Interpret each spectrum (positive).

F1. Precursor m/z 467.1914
91.050	6	C2H7N2O2+
103.125	6
109.104	7
117.055	24	C5H9O3+
118.061	7
133.064	15	C9H9O+
155.010	14	C5H3N2O4+
157.111	13
175.104	6
185.071	16	C11H9N2O+
188.115	7
195.059	7
213.064	8
222.133	7
236.079	12
251.146	6	C18H19O+
260.114	8	C11H18NO6+
264.111	9	C16H14N3O+
271.222	9
278.128	15	C17H16N3O+ (loss of C7H11NO5)
283.226	15
292.111	8
293.117	16	C19H17O3+ (loss of C5H10N4O3)
297.108	9	C13H17N2O6+ (loss of C11H10N2)
306.124	58	C18H16N3O2+ (loss of C6H11NO4)
306.207	16
307.129	7
310.118	44	C17H16N3O3+ (loss of C7H11NO3)
310.207	8
311.124	8
324.133	100	C18H18N3O3+ (loss of C6H9NO3)
325.141	10
331.214	9
352.129	8	C19H18N3O4+ (loss of C5H9NO2)
407.159	7	C23H23N2O5+ (loss of CH4N2O)
451.980	7
Best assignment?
C24H27N4O6+; most likely C24H26N4O6 as [M+H]+. No structure assigned. Likely class: Carboxylic acids and derivatives. A better scan would help confirm this. (p = 0.92). Retention 330 s.
Candidates for C24H26N4O6 [M+H]+, with the chance of each: 11% CC(C)CC(NC(=O)c1nc(C(=O)O)cc2c1[nH]c1ccccc12)C(=O)N1CCCC1C(=O)O (in silico); 89% other

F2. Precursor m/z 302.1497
102.056	9	C4H8NO2+
110.095	15	C7H12N+ (loss of C9H8N2O3)
130.087	10	C6H12NO2+ (loss of C10H8N2O)
135.083	8
139.090	10
146.062	20	C9H8NO+ (loss of C7H12N2O2)
147.053	9
159.114	9	C7H15N2O2+ (loss of C9H5NO)
160.070	9	C5H10N3O3+ (loss of C11H10)
171.090	9
173.070	35	C10H9N2O+ (loss of C6H11NO2)
176.073	12	C10H10NO2+ (loss of C6H10N2O)
184.928	9
187.088	9	C11H11N2O+ (loss of C5H9NO2)
191.030	8
191.206	11
199.073	13
200.082	39	C11H10N3O+ (loss of C5H10O2)
201.065	41	C11H9N2O2+ (loss of C5H11NO)
212.083	29
226.097	25	C13H12N3O+ (loss of C3H8O2)
227.105	37	C15H15O2+ (loss of CH5N3O)
228.108	10
233.165	9
240.075	39	C13H10N3O2+ (loss of C3H10O)
241.049	9
241.080	27
242.252	15
254.092	21	C14H12N3O2+ (loss of C2H8O)
255.100	100
256.103	28
256.144	26	C15H18N3O+ (loss of CH2O2)
269.116	17
280.084	10
284.139	79	C16H18N3O2+ (loss of H2O)
302.148	25	C16H20N3O3+ (precursor)
What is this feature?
C16H20N3O3+; most likely C16H19N3O3 as [M+H]+. No structure assigned. (p = 0.82). Retention 326 s.

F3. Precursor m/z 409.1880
167.060	9	C11H7N2+
185.071	21	C11H9N2O+
195.055	5	C12H7N2O+
213.068	18
214.068	4
248.119	15	C16H14N3+ (loss of C6H11NO4)
249.118	3
266.128	100	C16H16N3O+ (loss of C6H9NO3)
267.132	14
268.134	3
Annotation?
[M+H]+ of C22H24N4O4; a weak lead is CC(C)C(NC(=O)c1cc2c(cn1)[nH]c1ccccc12)C(=O)N1CCCC1C(=O)O or something close to it. (p = 0.61). Retention 329 s.
Candidates for C22H24N4O4 [M+H]+, with the chance of each: 61% CC(C)C(NC(=O)c1cc2c(cn1)[nH]c1ccccc12)C(=O)N1CCCC1C(=O)O; 39% other

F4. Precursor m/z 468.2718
98.984	42	H4O4P+
117.055	36	C5H9O3+
118.059	10
120.045	11	C7H6NO+
121.102	12	C9H13+
123.081	10	C8H11O+
123.120	12
129.097	14
130.062	10
133.071	11
135.115	10	C10H15+
149.135	10
155.009	100	C3H8O5P+
161.017	10
173.020	29	C3H10O6P+
187.073	10	C5H16O5P+
189.165	10	C14H21+
193.082	10
195.035	10
197.021	43
199.023	10
202.053	12
209.127	11
212.234	10
235.984	10
251.111	10
253.172	17
257.055	13	C11H14O5P+
296.228	10
296.267	15
306.120	35
309.241	20	C19H33O3+ (loss of C2H10NO5P)
327.251	23	C19H35O4+ (loss of C2H8NO4P)
366.156	11
368.767	10
389.203	14
Which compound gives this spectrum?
Best ion formula, uncertain: C21H43NO8P+. (p = 0.58). Retention 334 s.

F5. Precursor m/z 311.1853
91.054	7	C7H7+
95.088	9
97.101	9	C7H13+
103.058	7
109.028	7	C6H5O2+
110.071	7
111.045	20	C6H7O2+
112.112	7
121.099	13
122.057	7
124.064	9
130.173	7
142.086	7
149.096	7	C10H13O+ (loss of C7H14O4)
151.042	7
153.053	29	C8H9O3+ (loss of C9H18O2)
155.060	7
163.094	7
171.092	8
172.941	8
177.127	7	C12H17O+ (loss of C5H10O4)
179.109	8
181.048	10	C9H9O4+ (loss of C8H18O)
181.120	12	C11H17O2+ (loss of C6H10O3)
182.101	8
191.105	21	C12H15O2+ (loss of C5H12O3)
206.105	7
209.117	100	C12H17O3+ (loss of C5H10O2)
230.139	9
237.114	21	C13H17O4+ (loss of C4H10O)
239.078	8
248.127	7
255.122	7	C13H19O5+ (loss of C4H8)
261.125	8
295.192	13
297.025	8
Identity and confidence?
Best ion formula, uncertain: C17H27O5+. (p = 0.59). Retention 333 s.

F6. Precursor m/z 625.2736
155.011	5	C3H8O5P+
243.232	4
297.242	5	C18H33O3+
299.258	100	C18H35O3+
300.260	21
622.029	17
623.035	7
Identity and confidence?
C24H51O14P2+; most likely C24H50O14P2 as [M+H]+. No structure assigned. (p = 0.84). Retention 345 s.
Candidates for C24H50O14P2 [M+H]+, with the chance of each: 9% CCC(C)CCCCCCCCCCC(=O)OCC(O)COP(=O)(O)OCC(O)COP(=O)(O)OCC(O)CO (in silico); 5% CC(C)CCCCCCCCCCCC(=O)OCC(O)COP(=O)(O)OCC(O)COP(=O)(O)OCC(O)CO (in silico); 4% CCCCCCCCCCCCCCC(=O)OCC(O)COP(=O)(O)OCC(O)COP(=O)(O)OCC(O)CO (in silico); 82% other

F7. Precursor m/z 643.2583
98.984	1
117.055	6	C5H9O3+
155.011	8
195.063	17	C8H12NaO4+
196.067	2
211.035	1
213.073	7	C8H14NaO5+
229.046	2	C11H10NaO4+
234.976	1
247.055	1
253.048	2
281.100	38
282.103	6
291.003	1
297.243	5
299.110	13
300.112	2
315.251	5	C18H35O4+
367.136	34
368.140	5
369.138	2
385.147	20
386.151	5
453.173	22
454.175	6
455.178	1
471.184	12
472.190	3
539.209	12
540.210	3
557.221	8
558.226	3
643.258	100	C28H44NaO15+ (precursor)
Annotation?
[M+Na]+ of C28H44O15, probably CC(O)CC(=O)OC(C)CC(=O)OC(C)CC(=O)OC(C)CC(=O)OC(C)CC(=O)OC(C)CC(=O)OC(C)CC(=O)O. (p = 0.78). Retention 322 s.
Candidates for C28H44O15 [M+Na]+, with the chance of each: 78% CC(O)CC(=O)OC(C)CC(=O)OC(C)CC(=O)OC(C)CC(=O)OC(C)CC(=O)OC(C)CC(=O)OC(C)CC(=O)O; 22% other

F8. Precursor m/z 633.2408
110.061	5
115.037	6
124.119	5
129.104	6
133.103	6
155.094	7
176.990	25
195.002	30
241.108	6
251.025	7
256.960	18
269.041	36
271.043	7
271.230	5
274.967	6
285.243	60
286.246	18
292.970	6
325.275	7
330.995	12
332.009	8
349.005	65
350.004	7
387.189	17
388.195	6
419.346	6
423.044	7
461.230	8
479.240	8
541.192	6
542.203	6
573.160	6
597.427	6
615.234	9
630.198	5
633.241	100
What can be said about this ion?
Precursor loses H2O to 615.234. Small ions: 129.104 C6H13N2O+. Retention 339 s.

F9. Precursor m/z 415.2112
86.097	7
91.054	7	C7H7+
99.045	7	C5H7O2+
102.964	7
103.056	9
105.072	7
107.086	36	C8H11+
111.044	7	C6H7O2+
119.085	100
120.085	11
123.061	6
124.095	9
129.064	6
129.103	6
133.061	9	C7H10NaO+
135.077	24	C7H12NaO+
136.090	7
147.120	6
151.108	7	C8H16NaO+
181.117	6
187.111	6
189.960	7
199.055	6
212.014	7
227.065	7
233.041	7	C10H10NaO5+ (loss of C12H22O)
234.923	7
238.077	6
246.062	6
252.073	7
252.913	6
271.138	7
272.154	7
273.164	7
315.195	7
389.061	7
What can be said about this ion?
[M+Na]+ of C22H32O6; a weak lead is CC(=O)OCC(=CC(=O)O)CCC1C(C=O)=CC(O)C2C(C)(C)CCCC12C or something close to it. (p = 0.65). Retention 340 s.
Candidates for C22H32O6 [M+Na]+, with the chance of each: 43% CC(=O)OCC(=CC(=O)O)CCC1C(C=O)=CC(O)C2C(C)(C)CCCC12C; 57% other

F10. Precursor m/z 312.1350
140.049	5	C10H6N+ (loss of C7H12N2O3)
167.061	100	C11H7N2+ (loss of C6H11NO3)
168.063	8
181.075	6	C12H9N2+ (loss of C5H9NO3)
185.071	100	C11H9N2O+ (loss of C6H9NO2)
186.074	12
194.071	4
195.055	14	C12H7N2O+ (loss of C5H11NO2)
213.066	22	C12H9N2O2+ (loss of C5H9NO)
214.069	4
248.118	17	C16H14N3+ (loss of CH2O2 + H2O)
249.119	3
266.128	50	C16H16N3O+ (loss of CH2O2)
267.132	8
Which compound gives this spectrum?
Tentatively CC(C)C(NC(=O)c1cc2c(cn1)[nH]c1ccccc12)C(=O)O (C17H17N3O3, [M+H]+). (p = 0.58). Retention 340 s.
Candidates for C17H17N3O3 [M+H]+, with the chance of each: 58% CC(C)C(NC(=O)c1cc2c(cn1)[nH]c1ccccc12)C(=O)O; 5% CC(C)C(NC(=O)c1nccc2c1[nH]c1ccccc12)C(=O)O (in silico); 37% other

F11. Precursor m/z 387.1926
147.118	4	C11H15+
175.016	100	C6H8O4P+
176.018	6
193.027	4
227.046	6	C10H12O4P+ (loss of C9H20O2)
231.079	11	C10H16O4P+ (loss of C9H16O2)
275.068	16	C11H16O6P+ (loss of C8H16)
331.130	47	C15H24O6P+ (loss of C4H8)
332.132	5
What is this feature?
Best ion formula, uncertain: C19H32O6P+. (p = 0.66). Retention 347 s.
Candidates for C19H31O6P [M+H]+, with the chance of each: 18% CC(C)(C)c1ccc(OP2(=O)OCC(CO)(CO)CO2)c(C(C)(C)C)c1 (in silico); 82% other

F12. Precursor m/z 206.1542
77.039	6	C6H5+ (loss of C7H15NO)
79.056	3
80.057	8
88.033	4
102.047	3
103.054	42	C8H7+ (loss of C5H13NO)
105.070	100	C8H9+ (loss of C5H11NO)
106.073	25
122.100	8
Best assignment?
Ion formula C13H20NO+; adduct and structure open. A better scan would help confirm this. (p = 0.98). Retention 320 s.

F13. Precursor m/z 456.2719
98.984	28	H4O4P+
109.098	3
117.056	73	C5H9O3+
118.059	4
121.100	4	C9H13+
125.133	4
129.105	5
135.116	8	C10H15+
149.131	6	C11H17+
155.010	100	C3H8O5P+
173.021	24	C3H10O6P+
184.071	5
188.072	10	C11H10NO2+
197.020	36	C5H10O6P+
198.052	5	C5H13NO5P+
205.195	7	C15H25+
216.064	5
223.204	13	C15H27O+
240.062	4	C7H15NO6P+
266.248	6	C17H32NO+ (loss of C3H11O7P)
282.103	7
284.259	11	C17H34NO2+ (loss of C3H9O6P)
297.243	21	C18H33O3+ (loss of C2H10NO5P)
298.245	10
310.096	8
315.253	31	C18H35O4+ (loss of C2H8NO4P)
316.254	5
337.210	3
356.108	3
377.208	17	C18H34O6P+ (loss of C2H9NO2)
395.150	3
439.118	3
Annotation?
Tentatively the lipid LPE 15:0;O (C20H42NO8P, [M+H]+). (p = 0.76). Retention 333 s.

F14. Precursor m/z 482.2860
98.984	46	H4O4P+
109.102	8	C8H13+
117.055	66	C5H9O3+
118.057	12
121.100	4	C9H13+
123.120	4
136.932	5
142.024	5
155.010	100	C3H8O5P+
156.013	7
157.017	4
161.131	5	C12H17+
173.020	28	C3H10O6P+
175.147	10	C13H19+
197.020	61	C5H10O6P+
198.053	6	C5H13NO5P+
216.064	6
231.211	11	C17H27+
240.064	7
249.222	22	C17H29O+
292.260	11
293.293	4
306.125	12
310.275	11	C19H36NO2+ (loss of C3H9O6P)
323.258	16	C20H35O3+ (loss of C2H10NO5P)
324.134	6
324.163	4
324.259	9
341.268	35	C20H37O4+ (loss of C2H8NO4P)
342.275	8
403.221	17
415.164	4
421.171	10
421.241	5
439.176	4
464.273	4
What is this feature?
Tentatively the lipid PE 17:0 (C22H44NO8P, [M+H]+). (p = 0.57). Retention 345 s.

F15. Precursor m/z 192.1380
79.066	10
91.055	98	C7H7+ (loss of C5H11NO)
92.058	21
93.070	8	C7H9+ (loss of C5H9NO)
98.957	8
100.078	20	C5H10NO+ (loss of C7H8)
103.054	8	C8H7+ (loss of C4H11NO)
104.057	7
104.907	7
105.071	35	C8H9+ (loss of C4H9NO)
106.075	9
107.049	33	C7H7O+ (loss of C5H11N)
108.060	7
109.065	28	C7H9O+ (loss of C5H9N)
112.072	7
116.011	11
117.069	8	C9H9+ (loss of C3H9NO)
118.067	8	C8H8N+ (loss of C4H10O)
119.050	100	C8H7O+ (loss of C4H11N)
120.054	22
123.118	7	C9H15+ (loss of C3H3NO)
127.010	9
128.050	8
135.044	32
136.048	7
137.063	7
138.066	7
144.043	7
149.086	8
172.951	7
174.040	7
178.027	9
179.062	7
181.054	7
187.056	9
192.138	20	C12H18NO+ (precursor)
Identity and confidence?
C12H18NO+; most likely C12H17NO as [M+H]+. No structure assigned. (p = 0.85). Retention 319 s.
Candidates for C12H17NO [M+H]+, with the chance of each: 26% DEET, CCN(CC)C(=O)c1cccc(C)c1; 74% other

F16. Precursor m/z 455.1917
124.099	3
147.115	3
167.062	10	C11H7N2+
185.069	20
186.077	6	C8H12NO4+
195.054	8	C12H7N2O+
196.062	4	C9H10NO4+
211.209	3
212.082	16	C12H10N3O+
213.066	25	C12H9N2O2+
214.067	7
224.085	5
235.133	4	C14H19O3+
262.134	8	C17H16N3+ (loss of C6H11NO6)
280.145	100	C17H18N3O+ (loss of C6H9NO5)
281.146	22
296.102	7	C16H14N3O3+ (loss of C7H13NO3)
297.108	3
308.142	6	C18H18N3O2+ (loss of C5H9NO4)
324.094	3
Annotation?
Best ion formula, uncertain: C23H27N4O6+. (p = 0.53). Retention 320 s.

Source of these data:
Source given for the study: environmental samples
Instrument: maXis
Preparation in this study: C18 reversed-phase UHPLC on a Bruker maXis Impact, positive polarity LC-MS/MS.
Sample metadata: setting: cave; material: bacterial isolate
Project: Cave Bacteria Metabolic Profiling
Repository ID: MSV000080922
